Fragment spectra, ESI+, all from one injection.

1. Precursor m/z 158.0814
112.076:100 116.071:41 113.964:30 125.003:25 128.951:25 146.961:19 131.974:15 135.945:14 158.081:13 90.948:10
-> Tentatively N-acetylproline, CC(=O)N1CCCC1C(=O)O or a related isomer (C7H11NO3, [M+H]+). It comes off at 0.6 min.

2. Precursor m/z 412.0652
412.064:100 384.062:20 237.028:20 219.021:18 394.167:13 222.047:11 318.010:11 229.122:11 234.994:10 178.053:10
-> Best ion formula, uncertain: C15H19KNO10+. This ion alone may not settle the call. It comes off at 0.6 min.

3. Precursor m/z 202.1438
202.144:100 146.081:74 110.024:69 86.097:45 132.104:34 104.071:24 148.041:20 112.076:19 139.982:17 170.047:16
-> Likely formula C10H19NO3 ([M+H]+, ion C10H20NO3+). Confidence 0.80. It comes off at 0.6 min.
Annotated peaks: m/z 202.144 precursor; m/z 146.081 C6H12NO3+; m/z 112.076 C6H10NO+; m/z 104.071 C4H10NO2+; m/z 86.097 C5H12N+

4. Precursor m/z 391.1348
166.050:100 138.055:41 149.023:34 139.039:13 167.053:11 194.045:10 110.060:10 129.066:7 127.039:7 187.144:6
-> Tentatively DIMBOA + O-Hex, COc1ccc2c(c1)OC(OC1OC(CO)C(O)C(O)C1O)C(=O)N2O or a related isomer (C15H19NO10, [M+NH4]+). Confidence 0.70. It comes off at 0.6 min.
Annotated peaks: m/z 194.045 C9H8NO4+; m/z 187.144 C9H19N2O2+; m/z 166.050 C8H8NO3+; m/z 149.023 C8H5O3+; m/z 139.039 C7H7O3+; m/z 138.055 C7H8NO2+; m/z 129.066 C5H9N2O2+; m/z 127.039 C6H7O3+; m/z 110.060 C6H8NO+
Ranked candidates for C15H19NO10 [M+NH4]+: DIMBOA + O-Hex, COc1ccc2c(c1)OC(OC1OC(CO)C(O)C(O)C1O)C(=O)N2O: 0.70; COc1ccc2c(c1)OC(O)C(=O)N2OC1OC(CO)C(O)C(O)C1O: 0.04; none of these: 0.26

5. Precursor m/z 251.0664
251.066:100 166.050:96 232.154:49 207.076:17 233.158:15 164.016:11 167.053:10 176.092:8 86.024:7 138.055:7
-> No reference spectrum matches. No confident formula. Precursor loses CO2 to 207.076. Low-mass fragments fit 86.024 C3H4NO2+. It comes off at 0.6 min.

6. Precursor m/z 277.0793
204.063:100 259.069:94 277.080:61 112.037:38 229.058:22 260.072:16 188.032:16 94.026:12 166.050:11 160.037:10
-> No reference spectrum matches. Candidate ion formulas, none certain: C11H12F3N2O3+, score 0.10. Precursor loses H2O to 259.069. It comes off at 0.6 min.

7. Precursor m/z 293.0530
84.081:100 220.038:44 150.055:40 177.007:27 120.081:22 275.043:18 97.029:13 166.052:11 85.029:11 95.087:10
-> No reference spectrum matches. Candidate ion formulas, none certain: C9H14N2O7P+, score 0.77; C14H10N2NaO4+, score 0.11. The first would be C9H13N2O7P as [M+H]+. Assuming C9H14N2O7P+: peaks explained: 275.043 C9H12N2O6P+, 220.038 C7H11NO5P+, 177.007 C4H6N2O4P+, 150.055 C8H8NO2+, 120.081 C8H10N+, 97.029 C5H5O2+, 95.087 C7H11+, 85.029 C4H5O2+, 84.081 C5H10N+. Precursor loses H2O to 275.043. It comes off at 0.6 min.

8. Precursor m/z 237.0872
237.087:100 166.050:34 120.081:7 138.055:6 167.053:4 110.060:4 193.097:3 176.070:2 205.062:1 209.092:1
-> Likely formula C11H12N2O4 ([M+H]+, ion C11H13N2O4+). Confidence 0.85. It comes off at 0.6 min.
Annotated peaks: m/z 237.087 precursor; m/z 193.097 C10H13N2O2+; m/z 176.070 C10H10NO2+; m/z 166.050 C8H8NO3+; m/z 138.055 C7H8NO2+; m/z 120.081 C8H10N+; m/z 110.060 C6H8NO+

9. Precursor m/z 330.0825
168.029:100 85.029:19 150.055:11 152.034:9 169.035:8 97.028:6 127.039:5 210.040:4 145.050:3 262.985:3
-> Likely formula C13H15NO9 ([M+H]+, ion C13H16NO9+). Confidence 0.82. It comes off at 0.6 min.
Annotated peaks: m/z 168.029 C7H6NO4+; m/z 152.034 C7H6NO3+; m/z 150.055 C8H8NO2+; m/z 127.039 C6H7O3+; m/z 97.028 C5H5O2+; m/z 85.029 C4H5O2+

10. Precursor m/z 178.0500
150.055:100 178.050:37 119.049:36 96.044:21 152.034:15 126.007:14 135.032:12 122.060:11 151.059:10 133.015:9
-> Likely formula C9H7NO3 ([M+H]+, ion C9H8NO3+). Confidence 0.71. It comes off at 0.6 min.
Annotated peaks: m/z 178.050 precursor; m/z 152.034 C7H6NO3+; m/z 150.055 C8H8NO2+; m/z 135.032 C7H5NO2+•; m/z 122.060 C7H8NO+; m/z 119.049 C8H7O+; m/z 96.044 C5H6NO+
Ranked candidates for C9H7NO3 [M+H]+: 5-Methoxyisatin, COc1ccc2c(c1)C(=O)C(=O)N2: 0.06; 6-methoxy-1,3-benzoxazole-2-carbaldehyde, COc1ccc2nc(C=O)oc2c1: 0.04; none of these: 0.90

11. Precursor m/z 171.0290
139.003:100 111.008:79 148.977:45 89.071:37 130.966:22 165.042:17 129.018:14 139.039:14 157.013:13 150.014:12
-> Likely formula C7H6O5 ([M+H]+, ion C7H7O5+). Confidence 0.82. It comes off at 0.6 min.
Annotated peaks: m/z 157.013 C6H5O5+; m/z 129.018 C5H5O4+; m/z 111.008 C5H3O3+
Ranked candidates for C7H6O5 [M+H]+: methyl 2-(2,5-dioxofuran-3-yl)acetate, COC(=O)CC1=CC(=O)OC1=O: 0.35; none of these: 0.65

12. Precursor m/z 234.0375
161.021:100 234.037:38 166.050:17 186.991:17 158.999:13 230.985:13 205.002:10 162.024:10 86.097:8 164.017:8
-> Best ion formula, uncertain: C9H9NNaO5+. Confidence 0.53. It comes off at 0.6 min.
Annotated peaks: m/z 234.037 precursor; m/z 166.050 C8H8NO3+; m/z 161.021 C7H6NaO3+
Ranked candidates for C9H9NO5 [M+Na]+: Topaquinone, NC(CC1=CC(=O)C(=O)C=C1O)C(=O)O: 0.34; none of these: 0.66

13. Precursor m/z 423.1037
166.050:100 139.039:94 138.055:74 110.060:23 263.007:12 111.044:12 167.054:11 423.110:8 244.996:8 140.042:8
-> [2M+H]+ of C9H9NO5; best candidate, uncertain: DIMBOA, COc1ccc2c(c1)OC(O)C(=O)N2O. This ion alone may not settle the call. Confidence 0.66. It comes off at 0.6 min.
Annotated peaks: m/z 166.050 C8H8NO3+; m/z 139.039 C7H7O3+; m/z 138.055 C7H8NO2+; m/z 111.044 C6H7O2+; m/z 110.060 C6H8NO+

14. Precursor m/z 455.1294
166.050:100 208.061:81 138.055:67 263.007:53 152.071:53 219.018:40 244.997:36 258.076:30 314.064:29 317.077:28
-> Best ion formula, uncertain: C19H23N2O11+. Confidence 0.59. It comes off at 0.6 min.
Annotated peaks: m/z 317.077 C15H13N2O6+; m/z 314.064 C16H12NO6+; m/z 258.076 C14H12NO4+; m/z 208.061 C10H10NO4+; m/z 166.050 C8H8NO3+; m/z 152.071 C8H10NO2+; m/z 138.055 C7H8NO2+

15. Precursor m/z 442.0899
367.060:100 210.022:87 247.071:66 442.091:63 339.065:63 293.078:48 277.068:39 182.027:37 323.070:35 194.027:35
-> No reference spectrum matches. Candidate ion formulas, none certain: C18H21NO10P+, score 0.09. Precursor loses C2H5NO2 to 367.060. It comes off at 0.6 min.

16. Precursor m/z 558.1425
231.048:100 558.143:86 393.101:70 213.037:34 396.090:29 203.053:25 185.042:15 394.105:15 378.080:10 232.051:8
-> Likely formula C21H29NO15 ([M+Na]+, ion C21H29NNaO15+). Confidence 0.78. It comes off at 0.7 min.
Annotated peaks: m/z 558.143 precursor; m/z 396.090 C15H19NNaO10+; m/z 378.080 C15H17NNaO9+; m/z 231.048 C7H12NaO7+; m/z 213.037 C7H10NaO6+; m/z 203.053 C6H12NaO6+; m/z 185.042 C6H10NaO5+

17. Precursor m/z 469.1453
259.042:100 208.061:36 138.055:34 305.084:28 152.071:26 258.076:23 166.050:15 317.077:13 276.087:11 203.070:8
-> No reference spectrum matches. Candidate ion formulas, none certain: C20H25N2O11+, score 0.21. It comes off at 0.7 min.

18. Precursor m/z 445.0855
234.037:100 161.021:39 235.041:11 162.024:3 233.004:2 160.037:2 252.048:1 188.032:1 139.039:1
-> Best ion formula, uncertain: C18H18N2NaO10+. Confidence 0.89. It comes off at 0.7 min.
Annotated peaks: m/z 234.037 C9H9NNaO5+; m/z 161.021 C7H6NaO3+

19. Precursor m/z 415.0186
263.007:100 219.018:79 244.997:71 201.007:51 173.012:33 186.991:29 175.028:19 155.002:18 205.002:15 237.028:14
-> Reads as metal adduct ion. Confidence 0.69. It comes off at 0.7 min.

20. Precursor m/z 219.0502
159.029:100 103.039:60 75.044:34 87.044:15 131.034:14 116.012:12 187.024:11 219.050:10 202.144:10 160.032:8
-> Likely formula C8H10O7 ([M+H]+, ion C8H11O7+). Confidence 0.73. It comes off at 0.7 min.
Annotated peaks: m/z 219.050 precursor; m/z 187.024 C7H7O6+; m/z 159.029 C6H7O5+; m/z 131.034 C5H7O4+; m/z 103.039 C4H7O3+; m/z 87.044 C4H7O2+; m/z 75.044 C3H7O2+

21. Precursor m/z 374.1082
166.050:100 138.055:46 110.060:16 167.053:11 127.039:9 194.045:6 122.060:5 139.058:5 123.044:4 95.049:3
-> [M+H]+ of C15H19NO10; probably DIMBOA + O-Hex, COc1ccc2c(c1)OC(OC1OC(CO)C(O)C(O)C1O)C(=O)N2O or a near isomer. Confidence 0.72. It comes off at 0.7 min.
Annotated peaks: m/z 194.045 C9H8NO4+; m/z 166.050 C8H8NO3+; m/z 138.055 C7H8NO2+; m/z 127.039 C6H7O3+; m/z 122.060 C7H8NO+; m/z 110.060 C6H8NO+
Ranked candidates for C15H19NO10 [M+H]+: DIMBOA + O-Hex, COc1ccc2c(c1)OC(OC1OC(CO)C(O)C(O)C1O)C(=O)N2O: 0.72; COc1ccc2c(c1)ON(O)C(=O)C2OC1OC(CO)C(O)C(O)C1O: 0.07; none of these: 0.21

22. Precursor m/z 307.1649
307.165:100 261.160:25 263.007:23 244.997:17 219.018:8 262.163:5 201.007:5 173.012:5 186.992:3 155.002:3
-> Reads as calcium adduct ion (CaC10H27N4O4+). Confidence 0.60. It comes off at 0.7 min.

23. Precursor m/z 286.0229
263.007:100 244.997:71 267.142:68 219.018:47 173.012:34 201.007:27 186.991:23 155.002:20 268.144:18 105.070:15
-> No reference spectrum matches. No confident formula. It comes off at 0.7 min.

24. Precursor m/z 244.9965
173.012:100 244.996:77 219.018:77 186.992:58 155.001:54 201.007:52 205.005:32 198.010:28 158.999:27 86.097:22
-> Reads as metal adduct ion. Confidence 0.51. It comes off at 0.7 min.

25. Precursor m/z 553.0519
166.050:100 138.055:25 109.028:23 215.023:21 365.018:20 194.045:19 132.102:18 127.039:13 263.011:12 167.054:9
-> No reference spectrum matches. No confident formula. It comes off at 0.7 min.

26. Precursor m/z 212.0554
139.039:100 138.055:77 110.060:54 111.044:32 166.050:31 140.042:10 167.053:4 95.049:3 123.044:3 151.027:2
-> Likely DIMBOA, COc1ccc2c(c1)OC(O)C(=O)N2O (C9H9NO5, [M+H]+). Confidence 0.74. It comes off at 0.7 min.
Annotated peaks: m/z 166.050 C8H8NO3+; m/z 139.039 C7H7O3+; m/z 138.055 C7H8NO2+; m/z 111.044 C6H7O2+; m/z 110.060 C6H8NO+
Ranked candidates for C9H9NO5 [M+H]+: DIMBOA, COc1ccc2c(c1)OC(O)C(=O)N2O: 0.74; 2,5-dihydroxy-7-methoxy-4H-1,4-benzoxazin-3-one, COc1cc(O)c2c(c1)OC(O)C(=O)N2: 0.03; none of these: 0.23

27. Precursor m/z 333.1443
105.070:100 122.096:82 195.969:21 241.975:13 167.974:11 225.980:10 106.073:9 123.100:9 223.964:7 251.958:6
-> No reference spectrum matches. Candidate ion formulas, none certain: C17H21N2O5+, score 0.21. Low-mass fragments fit 122.096 C8H12N+, 105.070 C8H9+. It comes off at 0.7 min.

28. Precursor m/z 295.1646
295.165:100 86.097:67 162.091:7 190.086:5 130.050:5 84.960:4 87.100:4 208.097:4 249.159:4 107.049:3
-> Tentatively Ile-Tyr, CCC(C)C(N)C(=O)NC(Cc1ccc(O)cc1)C(=O)O or a related isomer (C15H22N2O4, [M+H]+). Confidence 0.52. It comes off at 0.7 min.
Annotated peaks: m/z 295.165 precursor; m/z 249.159 C14H21N2O2+; m/z 208.097 C11H14NO3+; m/z 190.086 C11H12NO2+; m/z 162.091 C10H12NO+; m/z 130.050 C5H8NO3+; m/z 107.049 C7H7O+; m/z 86.097 C5H12N+
Ranked candidates for C15H22N2O4 [M+H]+: H-Leu-Tyr-OH, CC(C)CC(N)C(=O)NC(Cc1ccc(O)cc1)C(=O)O: 0.15; Ile-Tyr, CCC(C)C(N)C(=O)NC(Cc1ccc(O)cc1)C(=O)O: 0.05; none of these: 0.80

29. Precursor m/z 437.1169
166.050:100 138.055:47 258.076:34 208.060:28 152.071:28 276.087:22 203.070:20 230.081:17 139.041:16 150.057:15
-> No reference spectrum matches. Candidate ion formulas, none certain: C19H21N2O10+, score 0.11. It comes off at 0.7 min.

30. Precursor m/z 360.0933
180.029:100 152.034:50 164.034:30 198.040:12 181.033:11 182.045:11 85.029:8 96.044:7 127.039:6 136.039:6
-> Tentatively TRIBOA-glucoside, O=C1C(OC2OC(CO)C(O)C(O)C2O)Oc2cc(O)ccc2N1O or a related isomer (C14H17NO10, [M+H]+). Confidence 0.54. It comes off at 0.8 min.
Annotated peaks: m/z 198.040 C8H8NO5+; m/z 182.045 C8H8NO4+; m/z 180.029 C8H6NO4+; m/z 164.034 C8H6NO3+; m/z 152.034 C7H6NO3+; m/z 136.039 C7H6NO2+; m/z 127.039 C6H7O3+; m/z 96.044 C5H6NO+; m/z 85.029 C4H5O2+
Ranked candidates for C14H17NO10 [M+H]+: TRIBOA-glucoside, O=C1C(OC2OC(CO)C(O)C(O)C2O)Oc2cc(O)ccc2N1O: 0.54; none of these: 0.46

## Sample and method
Sample origin: Zea mays
MS platform: Q-Exactive
Preparation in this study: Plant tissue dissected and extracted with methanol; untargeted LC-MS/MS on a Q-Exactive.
Study design: Corn tissue was incubated with Bacillus subtilis and compared with untreated control corn. Plant tissues were dissected and extracted with methanol for untargeted LC-MS/MS profiling, with samples arranged in multi-well plates.
This injection: treatment: untreated control; material: corn plant tissue; extract: methanol
Project: Corn-Bacillus Interaction V
Repository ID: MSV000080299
